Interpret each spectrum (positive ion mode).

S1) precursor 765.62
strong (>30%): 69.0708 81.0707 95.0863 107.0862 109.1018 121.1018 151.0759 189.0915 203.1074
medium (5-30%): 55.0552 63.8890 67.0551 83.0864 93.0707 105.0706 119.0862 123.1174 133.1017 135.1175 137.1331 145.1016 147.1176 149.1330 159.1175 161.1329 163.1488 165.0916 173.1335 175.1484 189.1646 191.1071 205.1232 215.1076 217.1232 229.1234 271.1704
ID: Low-mass fragments fit 173.1335 C13H17+, 165.0916 C10H13O2+, 163.1488 C12H19+, 161.1329 C12H17+, 159.1175 C12H15+, 151.0759 C9H11O2+, 149.1330 C11H17+, 147.1176 C11H15+, 145.1016 C11H13+, 137.1331 C10H17+, 123.1174 C9H15+, 119.0862 C9H11+, 109.1018 C8H13+, 107.0862 C8H11+, 105.0706 C8H9+, 95.0863 C7H11+, 93.0707 C7H9+, 81.0707 C6H9+, 67.0551 C5H7+. RT = 539 s

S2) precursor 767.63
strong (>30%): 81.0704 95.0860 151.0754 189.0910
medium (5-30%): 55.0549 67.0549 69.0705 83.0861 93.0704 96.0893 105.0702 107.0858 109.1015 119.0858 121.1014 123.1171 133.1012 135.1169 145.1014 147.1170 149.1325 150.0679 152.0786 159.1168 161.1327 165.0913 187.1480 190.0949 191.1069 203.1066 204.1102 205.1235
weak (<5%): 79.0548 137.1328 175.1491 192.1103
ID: Low-mass fragments fit 161.1327 C12H17+, 159.1168 C12H15+, 149.1325 C11H17+, 147.1170 C11H15+, 145.1014 C11H13+, 123.1171 C9H15+, 119.0858 C9H11+, 109.1015 C8H13+, 107.0858 C8H11+, 105.0702 C8H9+, 95.0860 C7H11+, 93.0704 C7H9+, 83.0861 C6H11+, 81.0704 C6H9+, 69.0705 C5H9+, 67.0549 C5H7+, 55.0549 C4H7+. RT = 537 s

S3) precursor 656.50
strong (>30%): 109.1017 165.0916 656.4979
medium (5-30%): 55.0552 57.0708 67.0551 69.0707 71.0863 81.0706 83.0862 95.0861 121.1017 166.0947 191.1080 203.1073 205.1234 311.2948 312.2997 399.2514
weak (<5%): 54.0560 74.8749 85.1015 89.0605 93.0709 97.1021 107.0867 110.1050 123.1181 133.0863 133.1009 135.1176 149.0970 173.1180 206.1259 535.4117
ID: Low-mass fragments fit 165.0916 C10H13O2+, 109.1017 C8H13+, 95.0861 C7H11+, 83.0862 C6H11+, 81.0706 C6H9+, 71.0863 C5H11+, 69.0707 C5H9+. RT = 527 s

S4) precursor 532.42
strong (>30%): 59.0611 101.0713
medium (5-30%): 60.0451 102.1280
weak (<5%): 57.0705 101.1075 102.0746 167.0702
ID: Low-mass fragments fit 102.1280 C6H16N+, 101.0713 C4H9N2O+, 60.0451 C2H6NO+, 59.0611 C2H7N2+. RT = 547 s

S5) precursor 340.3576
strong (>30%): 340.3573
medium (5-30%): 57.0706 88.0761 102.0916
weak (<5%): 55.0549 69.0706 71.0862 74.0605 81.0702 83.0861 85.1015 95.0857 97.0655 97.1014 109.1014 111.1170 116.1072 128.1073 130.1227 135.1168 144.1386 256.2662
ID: Low-mass fragments fit 116.1072 C6H14NO+, 111.1170 C8H15+, 109.1014 C8H13+, 102.0916 C5H12NO+, 97.1014 C7H13+, 95.0857 C7H11+, 88.0761 C4H10NO+, 85.1015 C6H13+, 83.0861 C6H11+, 81.0702 C6H9+, 74.0605 C3H8NO+, 71.0862 C5H11+, 69.0706 C5H9+, 57.0706 C4H9+, 55.0549 C4H7+. RT = 531 s

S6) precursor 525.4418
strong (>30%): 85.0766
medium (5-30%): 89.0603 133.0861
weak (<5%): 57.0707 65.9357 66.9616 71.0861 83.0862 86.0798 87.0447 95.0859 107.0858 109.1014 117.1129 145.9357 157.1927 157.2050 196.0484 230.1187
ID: Low-mass fragments fit 89.0603 C4H9O2+, 85.0766 C4H9N2+. Possible markers: 89.0603 (polyethylene glycol unit). RT = 538 s

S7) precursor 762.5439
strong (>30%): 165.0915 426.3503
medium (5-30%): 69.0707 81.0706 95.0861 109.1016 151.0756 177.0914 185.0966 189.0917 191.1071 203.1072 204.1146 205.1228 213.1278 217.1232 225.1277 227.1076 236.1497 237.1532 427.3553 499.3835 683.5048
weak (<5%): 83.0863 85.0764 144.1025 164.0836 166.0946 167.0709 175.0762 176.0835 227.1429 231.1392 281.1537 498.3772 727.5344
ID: Low-mass fragments fit 109.1016 C8H13+, 95.0861 C7H11+, 81.0706 C6H9+, 69.0707 C5H9+. RT = 533 s

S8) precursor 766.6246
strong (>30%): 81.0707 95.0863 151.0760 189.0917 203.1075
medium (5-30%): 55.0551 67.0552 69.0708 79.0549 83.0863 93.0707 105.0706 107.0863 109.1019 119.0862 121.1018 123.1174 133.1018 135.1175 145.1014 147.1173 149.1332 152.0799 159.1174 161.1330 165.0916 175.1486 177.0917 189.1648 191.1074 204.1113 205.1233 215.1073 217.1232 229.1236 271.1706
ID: Low-mass fragments fit 165.0916 C10H13O2+, 161.1330 C12H17+, 159.1174 C12H15+, 151.0760 C9H11O2+, 149.1332 C11H17+, 147.1173 C11H15+, 145.1014 C11H13+, 123.1174 C9H15+, 119.0862 C9H11+, 109.1019 C8H13+, 107.0863 C8H11+, 105.0706 C8H9+, 95.0863 C7H11+, 93.0707 C7H9+, 83.0863 C6H11+, 81.0707 C6H9+, 79.0549 C6H7+. RT = 539 s

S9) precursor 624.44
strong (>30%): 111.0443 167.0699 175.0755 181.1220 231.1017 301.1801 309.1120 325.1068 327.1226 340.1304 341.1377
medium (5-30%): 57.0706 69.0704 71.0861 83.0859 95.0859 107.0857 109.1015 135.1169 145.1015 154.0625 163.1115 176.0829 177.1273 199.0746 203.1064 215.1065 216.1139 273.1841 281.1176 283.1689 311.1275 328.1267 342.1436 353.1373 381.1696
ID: Low-mass fragments fit 145.1015 C11H13+, 111.0443 C6H7O2+, 109.1015 C8H13+, 107.0857 C8H11+, 95.0859 C7H11+, 83.0859 C6H11+, 71.0861 C5H11+, 69.0704 C5H9+, 57.0706 C4H9+. RT = 544 s

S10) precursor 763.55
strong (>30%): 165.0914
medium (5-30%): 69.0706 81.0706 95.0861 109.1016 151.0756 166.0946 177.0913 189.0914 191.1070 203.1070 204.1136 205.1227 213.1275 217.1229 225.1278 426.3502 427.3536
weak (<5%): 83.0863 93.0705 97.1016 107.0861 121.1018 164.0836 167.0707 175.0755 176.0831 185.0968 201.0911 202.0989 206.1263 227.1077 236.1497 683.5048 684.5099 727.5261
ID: Low-mass fragments fit 109.1016 C8H13+, 95.0861 C7H11+, 81.0706 C6H9+, 69.0706 C5H9+. RT = 534 s

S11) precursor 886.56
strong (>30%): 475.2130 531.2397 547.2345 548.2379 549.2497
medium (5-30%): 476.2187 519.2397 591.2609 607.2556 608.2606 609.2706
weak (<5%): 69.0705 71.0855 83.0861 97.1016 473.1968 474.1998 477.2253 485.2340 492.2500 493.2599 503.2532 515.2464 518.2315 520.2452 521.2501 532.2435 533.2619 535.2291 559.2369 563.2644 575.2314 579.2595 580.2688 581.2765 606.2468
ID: Ion formula probably C55H73N4O6+. What was isolated is the M+1 isotope of that ion. Estimated probability 0.74. RT = 537 s

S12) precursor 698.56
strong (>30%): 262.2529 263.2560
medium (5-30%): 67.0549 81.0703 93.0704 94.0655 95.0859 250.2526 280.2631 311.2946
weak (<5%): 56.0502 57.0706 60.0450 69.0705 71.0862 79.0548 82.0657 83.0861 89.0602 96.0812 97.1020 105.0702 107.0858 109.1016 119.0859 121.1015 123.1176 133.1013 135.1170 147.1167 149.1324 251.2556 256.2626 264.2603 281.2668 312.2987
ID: Low-mass fragments fit 95.0859 C7H11+, 94.0655 C6H8N+, 93.0704 C7H9+, 81.0703 C6H9+, 67.0549 C5H7+. RT = 545 s

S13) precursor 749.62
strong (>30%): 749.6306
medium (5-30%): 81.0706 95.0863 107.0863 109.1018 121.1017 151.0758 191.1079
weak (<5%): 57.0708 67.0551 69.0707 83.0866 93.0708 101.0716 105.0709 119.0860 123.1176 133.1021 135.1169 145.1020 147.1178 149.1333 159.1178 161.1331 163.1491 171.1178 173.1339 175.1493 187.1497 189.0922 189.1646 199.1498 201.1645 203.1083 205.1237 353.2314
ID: Low-mass fragments fit 171.1178 C13H15+, 163.1491 C12H19+, 161.1331 C12H17+, 159.1178 C12H15+, 149.1333 C11H17+, 145.1020 C11H13+, 123.1176 C9H15+, 119.0860 C9H11+, 109.1018 C8H13+, 107.0863 C8H11+, 101.0716 C4H9N2O+, 95.0863 C7H11+, 81.0706 C6H9+, 69.0707 C5H9+. RT = 527 s

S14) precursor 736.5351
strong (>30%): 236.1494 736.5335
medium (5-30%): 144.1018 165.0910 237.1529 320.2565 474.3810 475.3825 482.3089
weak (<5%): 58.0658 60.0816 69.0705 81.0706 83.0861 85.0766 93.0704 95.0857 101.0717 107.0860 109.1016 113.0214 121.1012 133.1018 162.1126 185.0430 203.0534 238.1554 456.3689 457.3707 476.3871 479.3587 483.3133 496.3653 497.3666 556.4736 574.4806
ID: Low-mass fragments fit 109.1016 C8H13+, 107.0860 C8H11+, 95.0857 C7H11+, 81.0706 C6H9+, 58.0658 C3H8N+. RT = 533 s

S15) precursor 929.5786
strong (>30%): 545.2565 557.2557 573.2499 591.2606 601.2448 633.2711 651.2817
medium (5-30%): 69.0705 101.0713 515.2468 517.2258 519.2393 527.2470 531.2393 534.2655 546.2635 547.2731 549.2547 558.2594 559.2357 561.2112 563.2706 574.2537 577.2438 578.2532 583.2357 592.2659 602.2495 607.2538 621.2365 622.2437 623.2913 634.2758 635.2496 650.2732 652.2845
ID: Low-mass fragments fit 101.0713 C4H9N2O+, 69.0705 C5H9+. RT = 537 s

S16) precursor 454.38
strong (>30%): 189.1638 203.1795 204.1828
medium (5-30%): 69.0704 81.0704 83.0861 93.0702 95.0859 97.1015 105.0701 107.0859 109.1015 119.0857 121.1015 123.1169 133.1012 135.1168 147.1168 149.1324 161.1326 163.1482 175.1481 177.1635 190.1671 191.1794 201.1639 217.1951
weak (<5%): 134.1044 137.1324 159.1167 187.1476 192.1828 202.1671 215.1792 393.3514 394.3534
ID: Low-mass fragments fit 163.1482 C12H19+, 161.1326 C12H17+, 149.1324 C11H17+, 147.1168 C11H15+, 123.1169 C9H15+, 119.0857 C9H11+, 109.1015 C8H13+, 107.0859 C8H11+, 105.0701 C8H9+, 97.1015 C7H13+, 95.0859 C7H11+, 93.0702 C7H9+, 83.0861 C6H11+, 81.0704 C6H9+, 69.0704 C5H9+. RT = 530 s

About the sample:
Species: Euphorbiaceae
Mass spectrometer: Q-Exactive Plus
Preparation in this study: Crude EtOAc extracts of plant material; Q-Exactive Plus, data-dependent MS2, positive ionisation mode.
Setting: New Caledonia
Method: Q-Exactive Plus, ddMS2, positive mode
Extract: ethyl acetate
Material: plant crude extract
Dataset: New Caledonian Euphorbiaceae part1
Accession: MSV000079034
